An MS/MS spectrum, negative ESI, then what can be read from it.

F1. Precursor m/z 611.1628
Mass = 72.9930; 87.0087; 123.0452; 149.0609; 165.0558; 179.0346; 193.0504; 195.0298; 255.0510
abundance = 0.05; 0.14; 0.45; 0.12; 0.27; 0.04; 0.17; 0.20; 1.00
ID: Ion formula probably C27H31O16-. CE 27.5.

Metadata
Study organism: Taxus wallichiana var. chinensis
Mass spectrometer: Q Exactive
Dataset: Reference metabolome of Taxus wallichiana var. chinensis, several tissues, redundant spectra removed
